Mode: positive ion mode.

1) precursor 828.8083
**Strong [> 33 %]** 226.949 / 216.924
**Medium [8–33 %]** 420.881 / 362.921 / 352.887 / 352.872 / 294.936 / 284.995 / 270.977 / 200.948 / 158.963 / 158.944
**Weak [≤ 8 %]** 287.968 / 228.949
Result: Probably not a sample metabolite as such: salt cluster ion, C11H11O22ClNa13+. Retention 723 s.

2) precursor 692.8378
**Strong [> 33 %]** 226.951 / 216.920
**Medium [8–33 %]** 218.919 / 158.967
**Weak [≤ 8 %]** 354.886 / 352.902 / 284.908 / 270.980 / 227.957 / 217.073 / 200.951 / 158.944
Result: Reads as inorganic or metal-containing ion. Retention 724 s.

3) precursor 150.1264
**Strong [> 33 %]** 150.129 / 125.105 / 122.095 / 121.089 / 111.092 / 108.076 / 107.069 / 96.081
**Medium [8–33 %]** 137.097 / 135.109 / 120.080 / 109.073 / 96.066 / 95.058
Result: The ion is C10H16N+. A better scan would help confirm this. Some main peaks are unassigned, so the spectrum may be mixed. Retention 732 s.

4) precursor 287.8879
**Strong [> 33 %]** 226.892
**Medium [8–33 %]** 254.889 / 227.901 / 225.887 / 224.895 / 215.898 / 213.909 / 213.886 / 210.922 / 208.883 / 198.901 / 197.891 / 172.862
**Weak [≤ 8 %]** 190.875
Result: Reads as inorganic or metal-containing ion. Retention 755 s.

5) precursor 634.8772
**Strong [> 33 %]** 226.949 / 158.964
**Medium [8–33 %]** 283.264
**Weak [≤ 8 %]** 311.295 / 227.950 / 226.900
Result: Reads as inorganic or metal-containing ion. Retention 727 s.

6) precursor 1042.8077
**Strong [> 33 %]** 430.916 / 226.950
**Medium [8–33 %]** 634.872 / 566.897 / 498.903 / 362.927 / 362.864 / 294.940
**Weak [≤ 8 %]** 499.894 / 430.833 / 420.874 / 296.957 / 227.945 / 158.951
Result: Probably not a sample metabolite as such: salt cluster ion, C15H11O26F6Na14+. Retention 723 s.

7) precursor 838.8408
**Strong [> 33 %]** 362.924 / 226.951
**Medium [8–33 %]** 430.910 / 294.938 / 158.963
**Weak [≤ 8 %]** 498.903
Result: Probably not a sample metabolite as such: salt cluster ion, C12H8O20F6Na11+. Retention 734 s.

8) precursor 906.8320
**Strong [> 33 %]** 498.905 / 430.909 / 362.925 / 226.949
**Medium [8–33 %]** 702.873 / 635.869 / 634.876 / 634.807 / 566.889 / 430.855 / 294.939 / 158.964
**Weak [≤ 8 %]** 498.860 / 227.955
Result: Probably not a sample metabolite as such: salt cluster ion, C13H13O26Na14+. Retention 739 s.

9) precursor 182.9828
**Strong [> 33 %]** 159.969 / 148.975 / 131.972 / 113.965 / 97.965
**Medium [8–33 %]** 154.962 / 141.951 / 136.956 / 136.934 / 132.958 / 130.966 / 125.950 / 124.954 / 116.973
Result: Reads as inorganic or metal-containing ion. Retention 777 s.

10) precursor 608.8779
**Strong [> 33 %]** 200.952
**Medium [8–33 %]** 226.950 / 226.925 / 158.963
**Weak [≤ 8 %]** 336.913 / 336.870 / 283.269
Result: Reads as inorganic or metal-containing ion. Retention 739 s.

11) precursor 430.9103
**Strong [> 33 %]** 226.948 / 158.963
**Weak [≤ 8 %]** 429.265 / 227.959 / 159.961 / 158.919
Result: Reads as inorganic or metal-containing ion. Retention 727 s.

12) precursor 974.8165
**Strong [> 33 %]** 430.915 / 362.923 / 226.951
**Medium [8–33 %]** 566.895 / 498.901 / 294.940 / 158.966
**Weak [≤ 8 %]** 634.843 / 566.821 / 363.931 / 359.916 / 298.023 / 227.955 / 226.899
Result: Probably not a sample metabolite as such: salt cluster ion, C14H14O28Na15+. Retention 711 s.

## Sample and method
Mass spectrometer: maXis
Run details: run type: blank; method: positive mode LC-MS/MS, maXis
Dataset: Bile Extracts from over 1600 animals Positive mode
Tags: Bile Acids, Animals, Bile Salts
